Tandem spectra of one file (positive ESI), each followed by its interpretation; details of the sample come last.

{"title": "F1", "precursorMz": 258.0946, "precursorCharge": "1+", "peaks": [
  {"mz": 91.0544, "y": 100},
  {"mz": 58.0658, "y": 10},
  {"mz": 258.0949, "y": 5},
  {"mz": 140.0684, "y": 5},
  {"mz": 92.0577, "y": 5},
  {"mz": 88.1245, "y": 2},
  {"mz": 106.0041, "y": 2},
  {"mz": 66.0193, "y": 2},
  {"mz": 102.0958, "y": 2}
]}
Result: Tentative formulas, best first: C15H16NOS+ 0.54; C9H17NNaO6+ 0.13. The first would be C15H15NOS as [M+H]+. Assuming C15H16NOS+: assigned ions: 91.0544 C7H7+, 58.0658 C3H8N+. tR 283 s.

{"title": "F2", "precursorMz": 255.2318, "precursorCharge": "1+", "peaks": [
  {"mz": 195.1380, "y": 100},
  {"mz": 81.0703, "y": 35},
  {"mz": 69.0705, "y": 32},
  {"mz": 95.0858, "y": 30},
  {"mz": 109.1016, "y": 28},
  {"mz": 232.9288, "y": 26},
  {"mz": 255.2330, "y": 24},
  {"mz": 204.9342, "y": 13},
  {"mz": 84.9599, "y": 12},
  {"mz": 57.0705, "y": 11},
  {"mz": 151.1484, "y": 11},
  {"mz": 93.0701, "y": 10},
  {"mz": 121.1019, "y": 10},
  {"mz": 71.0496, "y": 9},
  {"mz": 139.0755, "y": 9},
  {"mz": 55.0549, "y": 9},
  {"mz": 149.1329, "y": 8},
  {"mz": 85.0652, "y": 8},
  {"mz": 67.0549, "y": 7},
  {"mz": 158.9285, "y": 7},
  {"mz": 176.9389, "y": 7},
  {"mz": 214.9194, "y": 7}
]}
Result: Ion C16H31O2+, likely [M+H]+ of C16H30O2; structure open. tR 285 s.
Assigned peaks: 255.2330 = precursor; 151.1484 = C11H19+ loss of C5H12O2; 121.1019 = C9H13+ loss of C7H18O2; 109.1016 = C8H13+ loss of C8H18O2; 95.0858 = C7H11+ loss of C9H20O2; 93.0701 = C7H9+ loss of C9H22O2; 85.0652 = C5H9O+ loss of C11H22O; 81.0703 = C6H9+ loss of C10H22O2; 71.0496 = C4H7O+ loss of C12H24O; 69.0705 = C5H9+ loss of C11H22O2; 67.0549 = C5H7+ loss of C11H24O2; 57.0705 = C4H9+ loss of C12H22O2; 55.0549 = C4H7+

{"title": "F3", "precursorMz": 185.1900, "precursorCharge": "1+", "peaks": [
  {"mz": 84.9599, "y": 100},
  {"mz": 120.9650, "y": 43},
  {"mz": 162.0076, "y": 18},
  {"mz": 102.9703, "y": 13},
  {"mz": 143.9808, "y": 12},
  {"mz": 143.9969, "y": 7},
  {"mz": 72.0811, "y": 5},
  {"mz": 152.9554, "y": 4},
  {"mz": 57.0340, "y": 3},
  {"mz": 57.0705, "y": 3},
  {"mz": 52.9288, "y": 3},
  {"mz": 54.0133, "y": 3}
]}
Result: Best ion formula, uncertain: C12H25O+. Some main peaks are unassigned, so the spectrum may be mixed. tR 289 s.

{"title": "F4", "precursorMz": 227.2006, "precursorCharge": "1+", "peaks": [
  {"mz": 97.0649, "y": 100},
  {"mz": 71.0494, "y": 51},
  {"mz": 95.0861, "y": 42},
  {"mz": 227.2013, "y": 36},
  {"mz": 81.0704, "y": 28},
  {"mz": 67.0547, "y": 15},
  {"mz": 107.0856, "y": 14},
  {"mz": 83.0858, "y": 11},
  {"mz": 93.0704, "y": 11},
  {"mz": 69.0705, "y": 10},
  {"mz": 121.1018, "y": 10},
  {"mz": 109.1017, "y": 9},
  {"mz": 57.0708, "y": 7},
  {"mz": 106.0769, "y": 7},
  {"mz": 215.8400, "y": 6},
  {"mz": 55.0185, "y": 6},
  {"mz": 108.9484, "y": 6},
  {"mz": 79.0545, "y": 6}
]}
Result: Best ion formula, uncertain: C14H27O2+. This spectrum alone may not be enough to confirm it. tR 293 s.
Assigned peaks: 227.2013 = precursor; 121.1018 = C9H13+ loss of C5H14O2; 109.1017 = C8H13+ loss of C6H14O2; 107.0856 = C8H11+ loss of C6H16O2; 97.0649 = C6H9O+ loss of C8H18O; 95.0861 = C7H11+ loss of C7H16O2; 93.0704 = C7H9+ loss of C7H18O2; 83.0858 = C6H11+ loss of C8H16O2; 81.0704 = C6H9+ loss of C8H18O2; 79.0545 = C6H7+ loss of C8H20O2; 71.0494 = C4H7O+ loss of C10H20O; 69.0705 = C5H9+ loss of C9H18O2; 67.0547 = C5H7+ loss of C9H20O2; 57.0708 = C4H9+ loss of C10H18O2; 55.0185 = C3H3O+ loss of C11H24O

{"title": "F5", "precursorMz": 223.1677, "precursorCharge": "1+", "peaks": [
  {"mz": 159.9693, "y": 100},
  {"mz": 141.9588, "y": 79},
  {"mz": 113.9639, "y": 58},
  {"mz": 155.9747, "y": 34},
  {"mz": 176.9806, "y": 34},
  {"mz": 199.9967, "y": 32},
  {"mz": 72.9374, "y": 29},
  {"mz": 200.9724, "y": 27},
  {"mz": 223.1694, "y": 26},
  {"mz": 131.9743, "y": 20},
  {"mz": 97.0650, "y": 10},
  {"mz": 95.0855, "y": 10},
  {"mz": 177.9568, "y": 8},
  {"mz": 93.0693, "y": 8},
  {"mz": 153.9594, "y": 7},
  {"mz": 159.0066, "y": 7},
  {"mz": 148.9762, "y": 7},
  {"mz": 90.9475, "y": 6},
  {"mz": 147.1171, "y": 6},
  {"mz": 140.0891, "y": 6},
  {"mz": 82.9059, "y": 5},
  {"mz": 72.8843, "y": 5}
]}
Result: No confident match or formula. tR 295 s.

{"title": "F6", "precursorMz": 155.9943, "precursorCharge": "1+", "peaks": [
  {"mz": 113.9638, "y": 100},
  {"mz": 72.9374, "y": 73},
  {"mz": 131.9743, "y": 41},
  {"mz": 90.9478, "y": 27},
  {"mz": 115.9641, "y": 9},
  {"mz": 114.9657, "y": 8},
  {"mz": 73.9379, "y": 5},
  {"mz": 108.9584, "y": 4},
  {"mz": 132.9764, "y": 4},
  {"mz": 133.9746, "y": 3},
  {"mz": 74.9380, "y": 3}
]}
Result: Likely inorganic or metal-containing ion. tR 308 s.

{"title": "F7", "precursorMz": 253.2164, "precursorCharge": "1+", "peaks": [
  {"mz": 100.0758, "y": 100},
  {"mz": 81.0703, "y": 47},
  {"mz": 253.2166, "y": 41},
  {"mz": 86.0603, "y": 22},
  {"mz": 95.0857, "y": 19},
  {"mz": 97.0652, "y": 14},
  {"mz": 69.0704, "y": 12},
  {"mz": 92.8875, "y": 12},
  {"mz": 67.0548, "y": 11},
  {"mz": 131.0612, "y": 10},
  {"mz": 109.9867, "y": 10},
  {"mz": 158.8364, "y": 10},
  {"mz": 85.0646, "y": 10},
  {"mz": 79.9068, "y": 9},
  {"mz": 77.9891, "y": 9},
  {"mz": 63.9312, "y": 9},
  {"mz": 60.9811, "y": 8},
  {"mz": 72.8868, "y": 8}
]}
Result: Best ion formula, uncertain: C16H29O2+. tR 310 s.

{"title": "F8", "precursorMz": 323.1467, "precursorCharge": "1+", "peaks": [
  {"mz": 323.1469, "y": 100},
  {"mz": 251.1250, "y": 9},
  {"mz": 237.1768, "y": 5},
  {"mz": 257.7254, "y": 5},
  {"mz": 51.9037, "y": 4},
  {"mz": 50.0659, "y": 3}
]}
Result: Best ion formula, uncertain: C15H24NaO6+. tR 318 s.

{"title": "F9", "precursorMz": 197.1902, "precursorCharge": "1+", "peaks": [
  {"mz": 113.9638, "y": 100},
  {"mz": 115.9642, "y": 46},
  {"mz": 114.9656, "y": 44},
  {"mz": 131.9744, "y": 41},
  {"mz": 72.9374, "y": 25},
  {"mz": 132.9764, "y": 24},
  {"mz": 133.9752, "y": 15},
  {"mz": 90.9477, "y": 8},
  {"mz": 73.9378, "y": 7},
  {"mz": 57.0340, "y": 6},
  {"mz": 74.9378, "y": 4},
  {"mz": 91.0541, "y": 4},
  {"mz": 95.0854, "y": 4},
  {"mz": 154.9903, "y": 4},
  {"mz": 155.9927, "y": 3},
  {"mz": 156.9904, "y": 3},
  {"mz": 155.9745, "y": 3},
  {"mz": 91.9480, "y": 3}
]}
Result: Best ion formula, uncertain: C13H25O+. This spectrum alone may not be enough to confirm it. Some main peaks are unassigned, so the spectrum may be mixed. tR 322 s.

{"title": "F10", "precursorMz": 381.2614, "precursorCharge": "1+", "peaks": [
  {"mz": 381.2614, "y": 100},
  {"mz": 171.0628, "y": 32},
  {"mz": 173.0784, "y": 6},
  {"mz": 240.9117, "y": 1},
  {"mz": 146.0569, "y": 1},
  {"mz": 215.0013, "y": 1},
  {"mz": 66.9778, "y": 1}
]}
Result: Best ion formula, uncertain: C20H38NaO5+. tR 334 s.
Assigned peaks: 381.2614 = precursor; 173.0784 = C6H14NaO4+; 171.0628 = C6H12NaO4+

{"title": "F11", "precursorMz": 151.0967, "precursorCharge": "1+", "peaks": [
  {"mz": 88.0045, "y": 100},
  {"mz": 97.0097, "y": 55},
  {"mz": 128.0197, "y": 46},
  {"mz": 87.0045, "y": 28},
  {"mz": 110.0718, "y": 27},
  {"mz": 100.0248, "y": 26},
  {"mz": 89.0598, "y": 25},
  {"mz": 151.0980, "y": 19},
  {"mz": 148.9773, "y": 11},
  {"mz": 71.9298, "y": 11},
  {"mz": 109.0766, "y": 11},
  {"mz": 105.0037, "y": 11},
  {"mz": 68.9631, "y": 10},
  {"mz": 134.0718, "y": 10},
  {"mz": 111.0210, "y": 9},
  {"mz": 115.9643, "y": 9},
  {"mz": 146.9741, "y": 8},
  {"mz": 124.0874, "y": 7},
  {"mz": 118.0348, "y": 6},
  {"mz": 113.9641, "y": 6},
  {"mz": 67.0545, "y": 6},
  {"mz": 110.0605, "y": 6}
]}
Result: Unknown. tR 338 s.

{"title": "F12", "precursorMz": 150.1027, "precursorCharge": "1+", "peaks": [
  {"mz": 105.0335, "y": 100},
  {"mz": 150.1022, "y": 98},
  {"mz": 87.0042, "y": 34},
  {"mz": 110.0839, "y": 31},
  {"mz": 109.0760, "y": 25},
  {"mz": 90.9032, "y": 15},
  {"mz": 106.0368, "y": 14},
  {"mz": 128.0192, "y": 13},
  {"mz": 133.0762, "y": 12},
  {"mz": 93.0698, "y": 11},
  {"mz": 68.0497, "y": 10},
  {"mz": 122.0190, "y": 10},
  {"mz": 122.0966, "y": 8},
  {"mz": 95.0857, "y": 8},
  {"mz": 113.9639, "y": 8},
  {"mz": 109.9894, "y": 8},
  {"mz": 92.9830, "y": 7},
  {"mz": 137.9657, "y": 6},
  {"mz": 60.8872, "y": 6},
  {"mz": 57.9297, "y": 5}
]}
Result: Best ion formula, uncertain: C8H12N3+. tR 349 s.

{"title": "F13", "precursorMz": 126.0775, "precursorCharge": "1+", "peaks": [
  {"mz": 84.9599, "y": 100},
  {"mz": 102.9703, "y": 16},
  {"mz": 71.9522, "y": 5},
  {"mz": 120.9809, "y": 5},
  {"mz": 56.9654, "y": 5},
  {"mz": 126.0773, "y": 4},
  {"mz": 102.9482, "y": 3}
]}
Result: Likely inorganic or metal-containing ion. tR 373 s.

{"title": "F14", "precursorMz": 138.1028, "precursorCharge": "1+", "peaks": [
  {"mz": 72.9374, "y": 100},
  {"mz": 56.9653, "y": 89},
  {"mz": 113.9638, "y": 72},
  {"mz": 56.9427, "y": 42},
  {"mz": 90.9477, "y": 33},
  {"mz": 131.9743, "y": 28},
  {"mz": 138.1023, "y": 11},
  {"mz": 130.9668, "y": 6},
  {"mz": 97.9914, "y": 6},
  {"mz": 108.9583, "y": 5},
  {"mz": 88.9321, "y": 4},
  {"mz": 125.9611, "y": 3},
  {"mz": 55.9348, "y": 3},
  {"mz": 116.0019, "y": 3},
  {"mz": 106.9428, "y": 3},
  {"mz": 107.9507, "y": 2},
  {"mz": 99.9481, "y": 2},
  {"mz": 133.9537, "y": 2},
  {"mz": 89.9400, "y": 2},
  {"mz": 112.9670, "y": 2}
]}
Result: Likely inorganic or metal-containing ion. tR 401 s.

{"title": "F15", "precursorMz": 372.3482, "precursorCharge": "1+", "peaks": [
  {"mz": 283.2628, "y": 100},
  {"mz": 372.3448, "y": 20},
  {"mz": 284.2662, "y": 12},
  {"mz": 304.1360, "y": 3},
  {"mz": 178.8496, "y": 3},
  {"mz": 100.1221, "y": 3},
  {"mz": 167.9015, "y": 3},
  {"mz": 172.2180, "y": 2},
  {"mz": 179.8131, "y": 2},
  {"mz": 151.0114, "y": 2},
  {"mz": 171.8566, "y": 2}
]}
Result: Best ion formula, uncertain: C22H46NO3+. tR 420 s.
Assigned peaks: 372.3448 = precursor; 283.2628 = C18H35O2+ loss of C4H11NO

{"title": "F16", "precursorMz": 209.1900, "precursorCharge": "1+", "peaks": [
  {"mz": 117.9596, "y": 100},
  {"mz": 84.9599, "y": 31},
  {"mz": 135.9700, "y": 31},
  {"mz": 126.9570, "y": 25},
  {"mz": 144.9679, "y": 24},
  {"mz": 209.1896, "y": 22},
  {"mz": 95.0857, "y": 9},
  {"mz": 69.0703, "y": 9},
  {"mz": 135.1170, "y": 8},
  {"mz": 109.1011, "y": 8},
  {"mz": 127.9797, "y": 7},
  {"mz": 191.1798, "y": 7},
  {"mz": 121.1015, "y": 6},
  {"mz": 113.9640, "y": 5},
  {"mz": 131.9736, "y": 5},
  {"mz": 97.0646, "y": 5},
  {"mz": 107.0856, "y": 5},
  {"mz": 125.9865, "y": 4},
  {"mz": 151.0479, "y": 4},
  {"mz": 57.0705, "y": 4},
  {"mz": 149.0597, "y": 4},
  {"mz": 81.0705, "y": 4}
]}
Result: Best ion formula, uncertain: C14H25O+. This spectrum alone may not be enough to confirm it. Some main peaks are unassigned, so the spectrum may be mixed. tR 423 s.

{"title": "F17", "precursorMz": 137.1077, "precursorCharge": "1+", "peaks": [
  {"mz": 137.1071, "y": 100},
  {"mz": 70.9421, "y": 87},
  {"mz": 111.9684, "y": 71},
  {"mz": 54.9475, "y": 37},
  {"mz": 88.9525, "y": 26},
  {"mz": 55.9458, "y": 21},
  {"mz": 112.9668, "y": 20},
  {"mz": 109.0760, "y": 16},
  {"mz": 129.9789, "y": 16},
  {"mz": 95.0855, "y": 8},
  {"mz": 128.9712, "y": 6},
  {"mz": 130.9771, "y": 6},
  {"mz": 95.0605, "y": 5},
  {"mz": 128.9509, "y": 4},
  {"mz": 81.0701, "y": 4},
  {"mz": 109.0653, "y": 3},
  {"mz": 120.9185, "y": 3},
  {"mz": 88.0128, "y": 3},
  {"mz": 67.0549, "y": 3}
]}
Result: Neutral losses: C2H4 to 109.0760. tR 431 s.

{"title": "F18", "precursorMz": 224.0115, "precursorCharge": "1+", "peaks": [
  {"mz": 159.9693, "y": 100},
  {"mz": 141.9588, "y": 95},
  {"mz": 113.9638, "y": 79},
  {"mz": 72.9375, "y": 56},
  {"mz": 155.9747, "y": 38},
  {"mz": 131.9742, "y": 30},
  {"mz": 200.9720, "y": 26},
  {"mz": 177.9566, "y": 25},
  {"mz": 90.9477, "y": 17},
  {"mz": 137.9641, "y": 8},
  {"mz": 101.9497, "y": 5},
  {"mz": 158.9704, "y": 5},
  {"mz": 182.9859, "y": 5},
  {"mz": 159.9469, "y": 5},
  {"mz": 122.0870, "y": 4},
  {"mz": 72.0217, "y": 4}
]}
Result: Likely inorganic or metal-containing ion. tR 441 s.

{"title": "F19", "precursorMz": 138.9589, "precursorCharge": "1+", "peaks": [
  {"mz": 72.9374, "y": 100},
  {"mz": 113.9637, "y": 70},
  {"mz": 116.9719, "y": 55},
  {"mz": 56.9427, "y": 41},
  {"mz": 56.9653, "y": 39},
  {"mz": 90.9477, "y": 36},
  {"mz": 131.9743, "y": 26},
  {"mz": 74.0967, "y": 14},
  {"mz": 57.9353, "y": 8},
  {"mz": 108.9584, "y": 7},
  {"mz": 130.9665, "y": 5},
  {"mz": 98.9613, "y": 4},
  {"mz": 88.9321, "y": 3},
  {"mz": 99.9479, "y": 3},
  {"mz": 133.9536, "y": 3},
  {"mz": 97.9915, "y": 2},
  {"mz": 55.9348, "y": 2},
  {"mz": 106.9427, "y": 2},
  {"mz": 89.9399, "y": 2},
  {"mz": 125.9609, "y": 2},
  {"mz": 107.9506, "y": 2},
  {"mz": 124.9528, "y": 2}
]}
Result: Likely inorganic or metal-containing ion. tR 445 s.

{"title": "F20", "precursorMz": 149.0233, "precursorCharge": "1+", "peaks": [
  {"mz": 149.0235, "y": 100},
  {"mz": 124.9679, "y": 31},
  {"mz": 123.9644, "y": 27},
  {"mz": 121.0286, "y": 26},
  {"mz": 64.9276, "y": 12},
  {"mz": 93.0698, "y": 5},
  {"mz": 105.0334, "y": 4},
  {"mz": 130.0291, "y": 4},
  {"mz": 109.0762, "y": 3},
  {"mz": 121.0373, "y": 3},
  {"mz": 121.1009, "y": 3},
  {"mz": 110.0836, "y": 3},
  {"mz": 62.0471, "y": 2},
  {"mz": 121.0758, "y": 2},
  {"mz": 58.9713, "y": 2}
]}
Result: Composition C8H5O3+; not identified further. tR 446 s.

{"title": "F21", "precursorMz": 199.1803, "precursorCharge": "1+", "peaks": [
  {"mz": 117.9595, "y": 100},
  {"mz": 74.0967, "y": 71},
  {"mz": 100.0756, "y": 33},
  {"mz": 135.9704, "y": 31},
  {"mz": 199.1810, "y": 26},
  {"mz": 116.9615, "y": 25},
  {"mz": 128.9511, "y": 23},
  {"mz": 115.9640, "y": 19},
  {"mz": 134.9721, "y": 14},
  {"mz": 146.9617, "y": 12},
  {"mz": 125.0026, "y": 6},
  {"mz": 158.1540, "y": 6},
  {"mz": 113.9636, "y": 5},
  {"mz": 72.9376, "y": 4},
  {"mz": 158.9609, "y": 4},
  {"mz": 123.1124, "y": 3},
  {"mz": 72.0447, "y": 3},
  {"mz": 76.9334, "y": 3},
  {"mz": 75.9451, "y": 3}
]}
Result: Ion C11H23N2O+, likely [M+H]+ of C11H22N2O; structure open. Some main peaks are unassigned, so the spectrum may be mixed. tR 447 s.

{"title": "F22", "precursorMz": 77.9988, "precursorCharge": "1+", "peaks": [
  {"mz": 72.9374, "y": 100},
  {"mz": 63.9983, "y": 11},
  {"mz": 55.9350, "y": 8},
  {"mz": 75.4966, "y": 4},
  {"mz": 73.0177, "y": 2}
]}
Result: Likely inorganic or metal-containing ion. tR 448 s.

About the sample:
Acquired on: Q Exactive
Sample: run type: standard; method: C18 reversed-phase UHPLC, Q Exactive, LC-MS/MS; material: Sigma chemical standard mixture
Title: ONR - Primary - Standards
Tags: metabolomics, ONR, SEED, Standards
